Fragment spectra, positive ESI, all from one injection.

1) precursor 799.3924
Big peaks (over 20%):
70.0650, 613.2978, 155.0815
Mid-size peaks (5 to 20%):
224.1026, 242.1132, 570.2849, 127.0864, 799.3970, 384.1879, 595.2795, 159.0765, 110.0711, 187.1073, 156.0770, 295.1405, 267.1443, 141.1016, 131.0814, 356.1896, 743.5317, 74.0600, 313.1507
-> Fragments with one fitting formula: 159.0765 C6H11N2O3+, 156.0770 C6H10N3O2+, 155.0815 C7H11N2O2+, 141.1016 C7H13N2O+, 131.0814 C5H11N2O2+, 127.0864 C6H11N2O+, 110.0711 C5H8N3+, 74.0600 C3H8NO+, 70.0650 C4H8N+. Possible markers: 70.0650 (proline immonium). No confident formula. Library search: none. tR 190 s.

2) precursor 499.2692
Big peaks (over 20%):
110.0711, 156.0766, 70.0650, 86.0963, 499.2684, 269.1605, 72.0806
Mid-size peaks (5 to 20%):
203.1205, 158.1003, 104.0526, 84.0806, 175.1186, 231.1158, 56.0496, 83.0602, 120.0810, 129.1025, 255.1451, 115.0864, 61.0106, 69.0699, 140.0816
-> Best ion formula, uncertain: C22H39N6O5S+. tR 197 s.
Annotated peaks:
- 499.2684: C22H39N6O5S+ precursor
- 269.1605: C12H21N4O3+
- 255.1451: C11H19N4O3+
- 203.1205: C9H19N2OS+
- 175.1186: C6H15N4O2+
- 158.1003: C8H16NS+
- 156.0766: C6H10N3O2+
- 140.0816: C6H10N3O+
- 129.1025: C6H13N2O+
- 120.0810: C8H10N+
- 115.0864: C5H11N2O+
- 110.0711: C5H8N3+
- 104.0526: C4H10NS+
- 86.0963: C5H12N+
- 84.0806: C5H10N+
- 83.0602: C4H7N2+
- 72.0806: C4H10N+
- 70.0650: C4H8N+
- 69.0699: C5H9+
- 61.0106: C2H5S+
- 56.0496: C3H6N+

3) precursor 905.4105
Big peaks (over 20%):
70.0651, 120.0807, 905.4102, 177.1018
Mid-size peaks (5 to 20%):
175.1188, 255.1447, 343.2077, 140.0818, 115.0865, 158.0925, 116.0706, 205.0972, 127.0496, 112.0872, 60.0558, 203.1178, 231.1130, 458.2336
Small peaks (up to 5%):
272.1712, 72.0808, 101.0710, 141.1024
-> Fragments with one fitting formula: 158.0925 C6H12N3O2+, 140.0818 C6H10N3O+, 127.0496 C5H7N2O2+, 120.0807 C8H10N+, 116.0706 C5H10NO2+, 115.0865 C5H11N2O+, 112.0872 C5H10N3+, 70.0651 C4H8N+. Possible markers: 120.0807 (phenylalanine immonium), 70.0651 (proline immonium). No confident formula. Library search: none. tR 196 s.

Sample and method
Organism: Mus musculus
Acquired on: Q Exactive
This injection: material: feces; extract: 70% methanol; genotype: wild type
Dataset: BAAT knockout mouse metabolome
